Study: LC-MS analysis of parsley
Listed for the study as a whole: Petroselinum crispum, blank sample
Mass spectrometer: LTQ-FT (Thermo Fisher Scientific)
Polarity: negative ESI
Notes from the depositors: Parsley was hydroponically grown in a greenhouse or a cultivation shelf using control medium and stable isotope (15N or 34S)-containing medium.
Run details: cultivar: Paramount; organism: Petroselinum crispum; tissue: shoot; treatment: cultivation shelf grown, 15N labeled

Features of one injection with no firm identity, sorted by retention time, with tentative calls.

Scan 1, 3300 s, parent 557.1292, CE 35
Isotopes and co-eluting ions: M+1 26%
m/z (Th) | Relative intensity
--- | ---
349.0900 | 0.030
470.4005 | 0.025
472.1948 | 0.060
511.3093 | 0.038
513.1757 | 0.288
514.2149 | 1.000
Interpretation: Ion formula probably C27H25O13-. A better scan would help confirm this. Some main peaks are unassigned, so the spectrum may be mixed.

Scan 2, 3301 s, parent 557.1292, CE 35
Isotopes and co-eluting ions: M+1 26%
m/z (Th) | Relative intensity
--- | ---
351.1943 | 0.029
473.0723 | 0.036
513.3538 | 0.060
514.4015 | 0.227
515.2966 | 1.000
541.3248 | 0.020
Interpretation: Ion formula probably C27H25O13-. A better scan would help confirm this. Some main peaks are unassigned, so the spectrum may be mixed.

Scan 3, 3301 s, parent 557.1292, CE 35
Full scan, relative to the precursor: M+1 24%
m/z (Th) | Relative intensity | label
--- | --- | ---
349.1745 | 0.043 | 
469.4515 | 0.021 | 
470.2827 | 0.033 | 
471.2932 | 0.029 | 
472.1578 | 0.037 | 
511.3849 | 0.027 | 
513.1519 | 0.686 | 
514.1140 | 1.000 | C25H22O12-•
Interpretation: Likely formula C27H26O13 ([M-H]-, ion C27H25O13-). A better scan would help confirm this. (p = 0.70)

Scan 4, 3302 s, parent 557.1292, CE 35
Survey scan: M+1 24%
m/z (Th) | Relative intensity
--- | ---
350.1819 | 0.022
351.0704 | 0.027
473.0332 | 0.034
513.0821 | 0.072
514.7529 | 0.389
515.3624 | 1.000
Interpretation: Ion formula probably C27H25O13-. A better scan would help confirm this. Some main peaks are unassigned, so the spectrum may be mixed.

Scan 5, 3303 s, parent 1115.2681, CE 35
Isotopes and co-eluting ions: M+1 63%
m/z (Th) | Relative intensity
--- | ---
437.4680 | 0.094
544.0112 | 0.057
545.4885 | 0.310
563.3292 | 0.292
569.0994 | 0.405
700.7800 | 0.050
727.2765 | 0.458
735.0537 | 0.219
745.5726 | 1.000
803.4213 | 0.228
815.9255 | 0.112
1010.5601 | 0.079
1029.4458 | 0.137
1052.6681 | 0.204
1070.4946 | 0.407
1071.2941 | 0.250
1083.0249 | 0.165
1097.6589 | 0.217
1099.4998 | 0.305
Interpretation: Ion formula probably C54H51O26-. Another ion of the same compound would help confirm this. Some main peaks are unassigned, so the spectrum may be mixed.

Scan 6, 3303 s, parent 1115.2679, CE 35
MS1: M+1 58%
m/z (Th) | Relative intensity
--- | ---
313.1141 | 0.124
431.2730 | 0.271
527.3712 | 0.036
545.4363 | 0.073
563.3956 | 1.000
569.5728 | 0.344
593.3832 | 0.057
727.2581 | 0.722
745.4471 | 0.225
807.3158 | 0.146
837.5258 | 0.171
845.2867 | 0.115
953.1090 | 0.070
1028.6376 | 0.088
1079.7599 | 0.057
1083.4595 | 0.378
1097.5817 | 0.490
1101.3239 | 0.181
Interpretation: Ion formula probably C54H51O26-. Another ion of the same compound would help confirm this. Some main peaks are unassigned, so the spectrum may be mixed.

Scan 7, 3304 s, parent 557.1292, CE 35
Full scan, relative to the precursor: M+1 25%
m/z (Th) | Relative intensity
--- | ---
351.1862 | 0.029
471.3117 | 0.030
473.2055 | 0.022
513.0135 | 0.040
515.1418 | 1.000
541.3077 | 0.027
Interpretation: Ion formula probably C27H25O13-. A better scan would help confirm this. Some main peaks are unassigned, so the spectrum may be mixed.

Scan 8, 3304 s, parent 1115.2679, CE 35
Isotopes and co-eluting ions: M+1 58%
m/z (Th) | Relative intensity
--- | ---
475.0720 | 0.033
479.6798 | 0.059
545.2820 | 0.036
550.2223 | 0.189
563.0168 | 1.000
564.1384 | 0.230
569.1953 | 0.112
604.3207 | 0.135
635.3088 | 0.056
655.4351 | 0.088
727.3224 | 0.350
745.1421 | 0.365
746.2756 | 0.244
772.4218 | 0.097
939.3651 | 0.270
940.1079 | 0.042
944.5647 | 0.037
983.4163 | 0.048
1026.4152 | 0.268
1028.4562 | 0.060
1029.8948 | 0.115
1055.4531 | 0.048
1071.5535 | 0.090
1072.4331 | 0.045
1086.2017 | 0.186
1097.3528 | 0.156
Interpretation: Ion formula probably C54H51O26-. Another ion of the same compound would help confirm this. Some main peaks are unassigned, so the spectrum may be mixed.

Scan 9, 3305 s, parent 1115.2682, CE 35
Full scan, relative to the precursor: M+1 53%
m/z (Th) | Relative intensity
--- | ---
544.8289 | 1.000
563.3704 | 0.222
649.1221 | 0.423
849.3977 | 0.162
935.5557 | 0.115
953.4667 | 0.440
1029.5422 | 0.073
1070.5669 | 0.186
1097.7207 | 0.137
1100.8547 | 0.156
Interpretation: Ion formula probably C54H51O26-. Another ion of the same compound would help confirm this. Some main peaks are unassigned, so the spectrum may be mixed.

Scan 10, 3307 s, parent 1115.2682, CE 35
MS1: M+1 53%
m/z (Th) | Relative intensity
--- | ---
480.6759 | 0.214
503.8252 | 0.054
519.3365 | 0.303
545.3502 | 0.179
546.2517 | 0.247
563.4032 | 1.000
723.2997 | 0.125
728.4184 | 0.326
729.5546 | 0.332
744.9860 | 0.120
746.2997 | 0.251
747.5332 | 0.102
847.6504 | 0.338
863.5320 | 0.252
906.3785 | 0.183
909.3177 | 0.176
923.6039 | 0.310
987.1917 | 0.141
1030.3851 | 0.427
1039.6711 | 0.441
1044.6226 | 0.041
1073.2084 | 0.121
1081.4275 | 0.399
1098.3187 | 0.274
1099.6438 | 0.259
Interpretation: Ion formula probably C54H51O26-. Another ion of the same compound would help confirm this. Some main peaks are unassigned, so the spectrum may be mixed.

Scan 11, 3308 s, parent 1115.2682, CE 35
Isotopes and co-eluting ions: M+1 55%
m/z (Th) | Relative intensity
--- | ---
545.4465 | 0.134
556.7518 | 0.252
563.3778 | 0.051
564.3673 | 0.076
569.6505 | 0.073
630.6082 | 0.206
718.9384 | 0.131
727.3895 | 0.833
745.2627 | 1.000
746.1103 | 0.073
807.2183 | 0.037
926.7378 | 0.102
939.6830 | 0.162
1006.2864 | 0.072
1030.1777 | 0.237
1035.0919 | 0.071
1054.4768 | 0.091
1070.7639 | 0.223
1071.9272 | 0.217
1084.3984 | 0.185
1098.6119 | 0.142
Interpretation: Ion formula probably C54H51O26-. Another ion of the same compound would help confirm this. Some main peaks are unassigned, so the spectrum may be mixed.

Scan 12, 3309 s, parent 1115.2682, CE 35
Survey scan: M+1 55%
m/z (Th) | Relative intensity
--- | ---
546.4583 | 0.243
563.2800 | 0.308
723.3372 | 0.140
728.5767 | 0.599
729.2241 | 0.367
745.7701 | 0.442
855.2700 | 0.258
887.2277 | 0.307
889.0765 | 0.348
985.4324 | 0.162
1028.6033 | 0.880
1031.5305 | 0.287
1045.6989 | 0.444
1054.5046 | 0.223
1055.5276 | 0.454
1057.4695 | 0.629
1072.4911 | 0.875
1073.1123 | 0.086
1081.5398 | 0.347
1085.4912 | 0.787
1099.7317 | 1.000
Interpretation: Ion formula probably C54H51O26-. Another ion of the same compound would help confirm this. Some main peaks are unassigned, so the spectrum may be mixed.

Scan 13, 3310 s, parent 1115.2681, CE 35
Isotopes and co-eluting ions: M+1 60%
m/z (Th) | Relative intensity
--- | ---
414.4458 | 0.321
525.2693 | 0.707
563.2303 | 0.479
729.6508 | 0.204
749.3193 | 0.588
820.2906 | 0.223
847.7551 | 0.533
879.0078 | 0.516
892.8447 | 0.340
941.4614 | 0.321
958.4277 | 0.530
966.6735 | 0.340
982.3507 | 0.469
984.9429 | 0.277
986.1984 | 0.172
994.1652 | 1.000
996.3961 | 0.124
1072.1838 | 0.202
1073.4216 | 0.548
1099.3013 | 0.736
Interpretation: Ion formula probably C54H51O26-. Another ion of the same compound would help confirm this. Some main peaks are unassigned, so the spectrum may be mixed.

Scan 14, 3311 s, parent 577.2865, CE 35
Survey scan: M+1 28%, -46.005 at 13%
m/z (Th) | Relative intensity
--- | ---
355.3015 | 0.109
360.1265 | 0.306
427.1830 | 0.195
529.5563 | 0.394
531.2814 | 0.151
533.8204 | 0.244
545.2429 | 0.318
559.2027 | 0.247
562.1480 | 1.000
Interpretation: Ion formula probably C27H45O13-. A better scan would help confirm this. Some main peaks are unassigned, so the spectrum may be mixed.

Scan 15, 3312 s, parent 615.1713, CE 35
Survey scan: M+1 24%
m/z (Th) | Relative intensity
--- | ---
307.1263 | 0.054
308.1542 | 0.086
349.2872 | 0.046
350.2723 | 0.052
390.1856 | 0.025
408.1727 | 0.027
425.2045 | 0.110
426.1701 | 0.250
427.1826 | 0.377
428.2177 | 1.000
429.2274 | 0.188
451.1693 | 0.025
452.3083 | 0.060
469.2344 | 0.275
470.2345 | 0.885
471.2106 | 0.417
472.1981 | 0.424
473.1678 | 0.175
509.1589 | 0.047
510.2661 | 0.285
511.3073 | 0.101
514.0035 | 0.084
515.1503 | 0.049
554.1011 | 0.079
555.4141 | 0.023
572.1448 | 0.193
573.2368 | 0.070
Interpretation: Ion formula C30H31O14-; adduct and structure open. A better scan would help confirm this. Some main peaks are unassigned, so the spectrum may be mixed.

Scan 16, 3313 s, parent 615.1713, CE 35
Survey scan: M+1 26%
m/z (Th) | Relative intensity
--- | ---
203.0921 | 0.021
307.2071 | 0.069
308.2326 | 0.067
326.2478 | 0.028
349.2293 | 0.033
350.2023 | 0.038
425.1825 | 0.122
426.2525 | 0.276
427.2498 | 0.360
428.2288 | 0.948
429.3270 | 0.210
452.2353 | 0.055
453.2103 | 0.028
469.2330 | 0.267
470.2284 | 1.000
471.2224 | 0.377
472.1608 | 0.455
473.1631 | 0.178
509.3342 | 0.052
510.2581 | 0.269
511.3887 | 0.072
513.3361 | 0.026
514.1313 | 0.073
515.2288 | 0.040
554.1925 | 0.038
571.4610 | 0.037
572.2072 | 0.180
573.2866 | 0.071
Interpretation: Ion formula C30H31O14-; adduct and structure open. A better scan would help confirm this. Some main peaks are unassigned, so the spectrum may be mixed.
